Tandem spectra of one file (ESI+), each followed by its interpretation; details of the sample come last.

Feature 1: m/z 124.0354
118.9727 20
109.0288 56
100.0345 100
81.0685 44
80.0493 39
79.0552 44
Not annotated. Retention time: 325 s.

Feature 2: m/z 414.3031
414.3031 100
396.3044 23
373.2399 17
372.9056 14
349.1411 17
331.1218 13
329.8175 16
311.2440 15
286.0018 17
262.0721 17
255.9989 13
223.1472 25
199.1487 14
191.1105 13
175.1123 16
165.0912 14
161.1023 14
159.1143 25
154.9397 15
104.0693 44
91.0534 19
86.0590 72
Ion formula probably C26H40NO3+. A better scan would help confirm this. Retention time: 318 s.

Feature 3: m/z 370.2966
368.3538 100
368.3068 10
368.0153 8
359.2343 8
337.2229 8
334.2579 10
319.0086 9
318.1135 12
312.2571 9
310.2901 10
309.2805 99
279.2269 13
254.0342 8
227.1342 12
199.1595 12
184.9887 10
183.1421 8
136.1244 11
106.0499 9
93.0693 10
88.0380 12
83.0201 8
Ion formula probably C21H40NO4+. Retention time: 326 s.

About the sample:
Source: Mus musculus
MS platform: maXis
Material: brain
Treatment: saline, no Streptococcus
Data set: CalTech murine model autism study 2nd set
